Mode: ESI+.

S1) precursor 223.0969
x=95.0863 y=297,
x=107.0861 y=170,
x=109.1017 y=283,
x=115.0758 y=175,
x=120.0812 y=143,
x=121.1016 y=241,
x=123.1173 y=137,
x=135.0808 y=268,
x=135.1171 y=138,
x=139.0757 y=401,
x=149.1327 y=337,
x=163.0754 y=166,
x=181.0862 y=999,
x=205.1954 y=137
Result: Mass differences fit C2H2O to 181.0862, C2H4O2 to 163.0754. Small ions: 135.1171 C10H15+, 135.0808 C9H11O+, 121.1016 C9H13+, 120.0812 C8H10N+, 115.0758 C6H11O2+, 109.1017 C8H13+, 107.0861 C8H11+, 95.0863 C7H11+. No confident formula. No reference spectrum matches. RT 5.0 min.

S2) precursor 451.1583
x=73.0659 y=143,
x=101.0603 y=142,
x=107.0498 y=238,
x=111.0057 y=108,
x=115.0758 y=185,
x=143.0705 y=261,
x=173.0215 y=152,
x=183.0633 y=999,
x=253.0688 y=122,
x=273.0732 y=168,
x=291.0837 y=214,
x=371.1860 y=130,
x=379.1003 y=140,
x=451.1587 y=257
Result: Small ions: 115.0758 C6H11O2+, 107.0498 C7H7O+, 101.0603 C5H9O2+. Tentative formulas, best first: C20H28NaO10+ 0.08. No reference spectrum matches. RT 5.1 min.

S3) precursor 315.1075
x=73.0658 y=107 C4H9O+,
x=88.0401 y=210,
x=101.0604 y=102 C5H9O2+,
x=111.0445 y=906 C6H7O2+,
x=117.0551 y=151 C5H9O3+ (loss of C9H10O5),
x=129.0552 y=101 C6H9O3+ (loss of C8H10O5),
x=143.0707 y=111,
x=145.0498 y=211 C6H9O4+ (loss of C8H10O4),
x=156.1748 y=509,
x=170.1177 y=245,
x=171.0653 y=999 C8H11O4+ (loss of C6H8O4),
x=181.0862 y=103 C10H13O3+ (loss of C4H6O5),
x=267.1704 y=272,
x=313.1625 y=150
Result: Best ion formula, uncertain: C14H19O8+. Estimated probability 0.59. RT 5.1 min.

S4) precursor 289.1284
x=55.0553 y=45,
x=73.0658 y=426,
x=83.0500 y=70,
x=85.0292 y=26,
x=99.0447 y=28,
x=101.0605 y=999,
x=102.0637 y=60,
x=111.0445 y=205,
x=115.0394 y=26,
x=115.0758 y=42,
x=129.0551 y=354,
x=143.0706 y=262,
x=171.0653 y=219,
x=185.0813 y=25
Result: Small ions: 129.0551 C6H9O3+, 111.0445 C6H7O2+, 101.0605 C5H9O2+, 83.0500 C5H7O+. No confident formula. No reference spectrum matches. RT 4.9 min.

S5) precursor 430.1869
x=73.0658 y=571 C4H9O+,
x=86.0972 y=300 C5H12N+,
x=101.0605 y=574 C5H9O2+,
x=107.0498 y=348 C7H7O+,
x=115.0758 y=460 C6H11O2+,
x=121.0651 y=260 C8H9O+,
x=143.0706 y=820,
x=145.0499 y=399 C6H9O4+,
x=151.0395 y=619 C8H7O3+,
x=195.0773 y=284,
x=227.1068 y=335 C15H15O2+,
x=255.1012 y=999,
x=287.1280 y=447 C17H19O4+ (loss of C6H9NO3),
x=352.1559 y=250 C21H22NO4+ (loss of C2H6O3)
Result: C23H28NO7+; most likely C23H27NO7 as [M+H]+. No structure assigned. This scan alone may not settle the call. Estimated probability 0.75. RT 5.0 min.

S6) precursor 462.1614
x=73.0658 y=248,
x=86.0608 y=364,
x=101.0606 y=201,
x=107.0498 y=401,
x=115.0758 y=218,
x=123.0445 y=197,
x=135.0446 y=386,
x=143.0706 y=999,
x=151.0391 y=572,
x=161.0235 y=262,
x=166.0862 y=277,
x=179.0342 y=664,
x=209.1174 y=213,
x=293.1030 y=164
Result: Tentative formulas, best first: C19H28NO12+ 0.64. Under C19H28NO12+: fragments: 293.1030 C15H17O6+, 209.1174 C12H17O3+, 179.0342 C9H7O4+, 166.0862 C9H12NO2+, 161.0235 C9H5O3+, 151.0391 C8H7O3+, 135.0446 C8H7O2+, 123.0445 C7H7O2+, 115.0758 C6H11O2+, 107.0498 C7H7O+, 101.0606 C5H9O2+, 73.0658 C4H9O+. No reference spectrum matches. RT 4.9 min.

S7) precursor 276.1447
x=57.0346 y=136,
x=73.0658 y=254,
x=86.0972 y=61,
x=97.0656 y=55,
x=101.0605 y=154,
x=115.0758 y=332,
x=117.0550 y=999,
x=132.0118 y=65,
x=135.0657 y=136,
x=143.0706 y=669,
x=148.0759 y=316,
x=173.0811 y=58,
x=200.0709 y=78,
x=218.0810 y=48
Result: Mass differences fit C8H13NO5 to 73.0658. Small ions: 135.0657 C5H11O4+, 117.0550 C5H9O3+, 115.0758 C6H11O2+, 101.0605 C5H9O2+, 97.0656 C6H9O+, 86.0972 C5H12N+. Tentative formulas, best first: C12H22NO6+ 0.42. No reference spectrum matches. RT 5.1 min.

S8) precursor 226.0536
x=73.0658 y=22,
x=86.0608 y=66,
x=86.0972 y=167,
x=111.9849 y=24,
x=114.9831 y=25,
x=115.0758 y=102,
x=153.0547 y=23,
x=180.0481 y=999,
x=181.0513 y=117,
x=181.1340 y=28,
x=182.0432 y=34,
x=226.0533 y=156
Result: Mass differences fit CH2O2 to 180.0481. Tentative formulas, best first: C10H12NO3S+ 0.83. The first would be C10H11NO3S as [M+H]+. Under C10H12NO3S+: assigned ions: 180.0481 C9H10NOS+, 86.0608 C4H8NO+. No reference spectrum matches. RT 5.2 min.

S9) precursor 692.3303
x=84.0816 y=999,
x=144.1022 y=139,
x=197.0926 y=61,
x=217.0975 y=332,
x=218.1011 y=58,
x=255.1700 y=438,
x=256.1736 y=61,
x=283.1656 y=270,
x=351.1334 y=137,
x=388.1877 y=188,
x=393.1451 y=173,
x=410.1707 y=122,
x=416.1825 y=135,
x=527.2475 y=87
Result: Small ions: 144.1022 C7H14NO2+, 84.0816 C5H10N+. No confident formula. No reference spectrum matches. RT 5.1 min.

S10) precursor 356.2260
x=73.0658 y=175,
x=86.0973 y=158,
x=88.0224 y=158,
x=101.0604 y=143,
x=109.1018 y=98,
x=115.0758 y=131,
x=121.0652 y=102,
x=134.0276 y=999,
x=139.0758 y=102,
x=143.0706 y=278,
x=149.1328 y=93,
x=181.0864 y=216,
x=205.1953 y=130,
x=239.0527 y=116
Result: Small ions: 149.1328 C11H17+, 121.0652 C8H9O+, 115.0758 C6H11O2+, 109.1018 C8H13+, 101.0604 C5H9O2+, 86.0973 C5H12N+. Tentative formulas, best first: C19H34NO3S+ 0.21. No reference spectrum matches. RT 4.9 min.

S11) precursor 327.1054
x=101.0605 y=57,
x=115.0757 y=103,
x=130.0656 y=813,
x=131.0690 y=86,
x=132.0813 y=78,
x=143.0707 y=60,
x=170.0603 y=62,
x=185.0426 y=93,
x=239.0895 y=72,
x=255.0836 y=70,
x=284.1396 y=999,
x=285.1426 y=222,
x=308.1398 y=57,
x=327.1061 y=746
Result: Small ions: 132.0813 C9H10N+, 130.0656 C9H8N+, 115.0757 C6H11O2+, 101.0605 C5H9O2+. No confident formula. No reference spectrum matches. RT 5.1 min.

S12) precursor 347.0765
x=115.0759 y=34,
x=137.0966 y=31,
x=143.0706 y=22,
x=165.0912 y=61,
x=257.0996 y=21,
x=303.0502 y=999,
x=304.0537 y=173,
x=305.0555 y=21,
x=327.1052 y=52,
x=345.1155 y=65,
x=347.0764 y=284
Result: Tentative formulas, best first: C17H15O8+ 0.93. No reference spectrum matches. RT 4.9 min.

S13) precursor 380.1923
x=73.0658 y=162 C4H9O+,
x=101.0604 y=154 C5H9O2+,
x=111.0447 y=61 C6H7O2+,
x=115.0758 y=999 C6H11O2+,
x=116.0792 y=62,
x=117.0551 y=69 C5H9O3+,
x=129.0551 y=180 C6H9O3+,
x=143.0706 y=518,
x=145.0499 y=84 C6H9O4+,
x=171.0655 y=56 C8H11O4+,
x=199.0587 y=97,
x=203.0687 y=65,
x=203.0920 y=149 C9H15O5+ (loss of C7H15NO4),
x=292.0966 y=45
Result: C16H30NO9+; most likely C16H26O9 as [M+NH4]+. No structure assigned. Estimated probability 0.86. RT 4.9 min.

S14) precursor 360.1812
x=73.0658 y=409 C4H9O+,
x=88.0402 y=484 C3H6NO2+,
x=101.0604 y=311 C5H9O2+,
x=115.0758 y=426 C6H11O2+,
x=121.0653 y=422 C8H9O+,
x=129.0552 y=524 C6H9O3+,
x=139.0757 y=467 C8H11O2+,
x=143.0707 y=662,
x=160.0970 y=529 C7H14NO3+,
x=171.0655 y=313 C8H11O4+ (loss of C12H15NO),
x=180.1021 y=521 C10H14NO2+ (loss of C10H12O3),
x=220.0609 y=427 C11H10NO4+ (loss of C9H16O),
x=297.0396 y=588,
x=325.0347 y=999
Result: Best ion formula, uncertain: C20H26NO5+. This scan alone may not settle the call. Estimated probability 0.67. RT 5.2 min.

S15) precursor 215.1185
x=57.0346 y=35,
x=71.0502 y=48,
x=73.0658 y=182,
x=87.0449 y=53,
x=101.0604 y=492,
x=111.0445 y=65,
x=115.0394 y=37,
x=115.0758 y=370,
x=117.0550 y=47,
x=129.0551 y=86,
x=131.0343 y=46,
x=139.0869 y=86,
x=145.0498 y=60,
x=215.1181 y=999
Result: No confident formula. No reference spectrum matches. RT 5.2 min.

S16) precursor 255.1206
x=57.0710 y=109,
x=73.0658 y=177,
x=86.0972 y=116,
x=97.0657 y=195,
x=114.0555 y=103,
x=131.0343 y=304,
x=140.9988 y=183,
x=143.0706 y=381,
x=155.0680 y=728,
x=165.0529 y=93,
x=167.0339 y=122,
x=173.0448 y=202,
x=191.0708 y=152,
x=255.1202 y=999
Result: Small ions: 97.0657 C6H9O+, 86.0972 C5H12N+. No confident formula. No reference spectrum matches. RT 5.2 min.

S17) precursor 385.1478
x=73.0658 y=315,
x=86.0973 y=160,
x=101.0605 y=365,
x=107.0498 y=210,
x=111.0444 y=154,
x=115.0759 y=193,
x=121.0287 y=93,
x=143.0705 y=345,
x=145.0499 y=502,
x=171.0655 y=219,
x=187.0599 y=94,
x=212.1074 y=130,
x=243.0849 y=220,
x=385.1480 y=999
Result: Small ions: 115.0759 C6H11O2+, 111.0444 C6H7O2+, 107.0498 C7H7O+, 101.0605 C5H9O2+, 86.0973 C5H12N+. No confident formula. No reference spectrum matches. RT 4.9 min.

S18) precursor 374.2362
x=73.0658 y=68 C4H9O+,
x=86.0972 y=93 C5H12N+,
x=88.0224 y=120 C3H6NS+,
x=88.0766 y=45 C4H10NO+,
x=101.0604 y=66 C5H9O2+,
x=109.1017 y=45 C8H13+,
x=134.0275 y=999 C4H8NO2S+,
x=135.1173 y=48 C10H15+,
x=143.0706 y=161,
x=149.1326 y=66 C11H17+,
x=203.1799 y=97 C15H23+ (loss of C4H13NO4S),
x=205.1954 y=171 C15H25+ (loss of C4H11NO4S),
x=245.0920 y=69,
x=277.1190 y=51
Result: Best ion formula, uncertain: C19H36NO4S+. Estimated probability 0.56. RT 4.9 min.

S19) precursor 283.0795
x=73.0658 y=324 C4H9O+,
x=83.0500 y=186 C5H7O+,
x=87.0449 y=141 C4H7O2+ (loss of C7H9NaO5),
x=101.0605 y=205 C5H9O2+ (loss of C6H7NaO5),
x=115.0758 y=241 C6H11O2+ (loss of C5H5NaO5),
x=121.0653 y=230 C8H9O+ (loss of C3H7NaO6),
x=130.0657 y=221,
x=135.0810 y=177 C9H11O+ (loss of C2H5NaO6),
x=141.0184 y=276 C6H5O4+ (loss of C5H11NaO3),
x=143.0706 y=999,
x=166.1228 y=312,
x=173.0810 y=140 C8H13O4+ (loss of C3H3NaO3),
x=195.0636 y=182 C8H12NaO4+ (loss of C3H4O3),
x=241.1047 y=232
Result: Best ion formula, uncertain: C11H16NaO7+. This ion alone may not settle the call. Estimated probability 0.63. RT 5.0 min.

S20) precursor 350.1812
x=70.0662 y=630,
x=73.0658 y=651 C4H9O+,
x=101.0605 y=988 C5H9O2+,
x=115.0758 y=817 C6H11O2+,
x=117.0551 y=879 C5H9O3+,
x=120.0814 y=546,
x=129.0550 y=529 C6H9O3+,
x=142.0867 y=354,
x=143.0707 y=999,
x=171.0651 y=425 C8H11O4+ (loss of C7H17NO4),
x=175.0606 y=410 C7H11O5+ (loss of C8H17NO3),
x=187.0605 y=394 C8H11O5+ (loss of C7H17NO3),
x=304.0536 y=400,
x=305.0555 y=751
Result: Best ion formula, uncertain: C15H28NO8+. Estimated probability 0.75. RT 4.9 min.

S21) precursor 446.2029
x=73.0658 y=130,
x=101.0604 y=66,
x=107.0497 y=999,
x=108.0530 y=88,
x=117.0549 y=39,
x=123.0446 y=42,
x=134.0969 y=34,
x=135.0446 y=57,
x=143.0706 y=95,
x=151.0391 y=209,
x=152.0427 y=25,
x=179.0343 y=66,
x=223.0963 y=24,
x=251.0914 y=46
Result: Small ions: 107.0497 C7H7O+, 101.0604 C5H9O2+. No confident formula. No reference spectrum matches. RT 5.1 min.

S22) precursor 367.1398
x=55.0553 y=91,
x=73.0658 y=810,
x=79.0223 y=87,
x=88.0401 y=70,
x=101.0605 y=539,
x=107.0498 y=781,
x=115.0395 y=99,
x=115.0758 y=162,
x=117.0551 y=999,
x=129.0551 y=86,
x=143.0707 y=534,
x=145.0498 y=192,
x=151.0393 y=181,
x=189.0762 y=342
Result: Small ions: 129.0551 C6H9O3+, 117.0551 C5H9O3+, 115.0758 C6H11O2+, 115.0395 C5H7O3+, 107.0498 C7H7O+, 101.0605 C5H9O2+, 88.0401 C3H6NO2+. No confident formula. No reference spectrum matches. RT 5.0 min.

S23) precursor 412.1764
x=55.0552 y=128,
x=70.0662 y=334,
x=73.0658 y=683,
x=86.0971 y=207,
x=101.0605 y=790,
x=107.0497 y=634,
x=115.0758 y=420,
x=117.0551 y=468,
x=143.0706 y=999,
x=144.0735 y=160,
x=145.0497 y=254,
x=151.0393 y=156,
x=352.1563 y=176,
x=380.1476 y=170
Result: Mass differences fit C2H4O2 to 352.1563. Small ions: 117.0551 C5H9O3+, 115.0758 C6H11O2+, 107.0497 C7H7O+, 101.0605 C5H9O2+, 86.0971 C5H12N+. No confident formula. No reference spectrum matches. RT 5.0 min.

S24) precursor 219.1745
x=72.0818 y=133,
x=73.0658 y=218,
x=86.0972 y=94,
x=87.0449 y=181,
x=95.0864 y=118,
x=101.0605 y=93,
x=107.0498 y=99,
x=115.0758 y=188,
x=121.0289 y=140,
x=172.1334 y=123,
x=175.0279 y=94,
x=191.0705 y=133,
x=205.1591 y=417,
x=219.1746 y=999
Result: Small ions: 107.0498 C7H7O+, 95.0864 C7H11+. No confident formula. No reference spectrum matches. RT 4.9 min.

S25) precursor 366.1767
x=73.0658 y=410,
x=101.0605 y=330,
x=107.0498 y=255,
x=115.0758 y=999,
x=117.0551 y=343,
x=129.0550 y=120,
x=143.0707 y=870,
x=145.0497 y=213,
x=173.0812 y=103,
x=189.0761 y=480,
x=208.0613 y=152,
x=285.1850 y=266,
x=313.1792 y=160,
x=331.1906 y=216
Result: Small ions: 129.0550 C6H9O3+, 117.0551 C5H9O3+, 115.0758 C6H11O2+, 107.0498 C7H7O+, 101.0605 C5H9O2+. No confident formula. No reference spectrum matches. RT 5.1 min.

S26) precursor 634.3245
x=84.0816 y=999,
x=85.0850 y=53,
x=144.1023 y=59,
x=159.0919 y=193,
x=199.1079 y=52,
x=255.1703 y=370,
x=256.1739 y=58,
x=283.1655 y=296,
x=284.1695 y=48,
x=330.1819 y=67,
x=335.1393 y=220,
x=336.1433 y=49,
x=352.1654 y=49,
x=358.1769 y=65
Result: Small ions: 159.0919 C10H11N2+, 144.1023 C7H14NO2+, 84.0816 C5H10N+. No confident formula. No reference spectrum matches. RT 5.1 min.

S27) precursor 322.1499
x=73.0658 y=133 C4H9O+,
x=79.0222 y=23,
x=99.0449 y=32,
x=101.0605 y=37,
x=115.0758 y=495 C6H11O2+,
x=116.0791 y=36,
x=117.0551 y=32,
x=129.0552 y=21,
x=143.0707 y=999,
x=144.0739 y=84,
x=145.0499 y=134 C6H9O4+ (loss of C7H15NO4),
x=187.0605 y=64 C8H11O5+ (loss of C5H13NO3),
x=215.0553 y=22,
x=287.1130 y=22
Result: Best ion formula, uncertain: C13H24NO8+. Estimated probability 0.55. RT 4.9 min.

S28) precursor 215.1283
x=71.0502 y=58 C4H7O+ (loss of C7H12O3),
x=73.0658 y=323 C4H9O+ (loss of C7H10O3),
x=87.0449 y=59 C4H7O2+ (loss of C7H12O2),
x=101.0605 y=999 C5H9O2+ (loss of C6H10O2),
x=102.0637 y=61,
x=115.0395 y=46 C5H7O3+ (loss of C6H12O),
x=115.0758 y=800 C6H11O2+ (loss of C5H8O2),
x=116.0790 y=57,
x=117.0550 y=45 C5H9O3+ (loss of C6H10O),
x=129.0551 y=48 C6H9O3+ (loss of C5H10O),
x=131.0343 y=46 C5H7O4+ (loss of C6H12),
x=143.0706 y=42,
x=145.0498 y=57 C6H9O4+ (loss of C5H10),
x=215.1282 y=47 C11H19O4+ (precursor)
Result: Best ion formula, uncertain: C11H19O4+. Estimated probability 0.53. RT 5.0 min.

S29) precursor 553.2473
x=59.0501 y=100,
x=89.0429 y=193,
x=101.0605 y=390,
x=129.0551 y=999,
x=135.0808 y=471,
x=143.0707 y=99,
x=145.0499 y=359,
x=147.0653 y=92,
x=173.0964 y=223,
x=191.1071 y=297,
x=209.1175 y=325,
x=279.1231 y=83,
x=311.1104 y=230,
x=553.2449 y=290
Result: Small ions: 135.0808 C9H11O+, 129.0551 C6H9O3+, 101.0605 C5H9O2+. No confident formula. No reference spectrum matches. RT 4.9 min.

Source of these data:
Sample origin: Fusarium fujikuroi
Instrument: Q Exactive
Sample metadata: medium: high-nitrogen ICI medium (60 mM NH4NO3); treatment: conditioned medium of R. solanacearum GMI1000 (ralsolamycin producer); material: culture extract
Project: Fusarium
Tags: Co-Culture 10% ICI 100% ICI
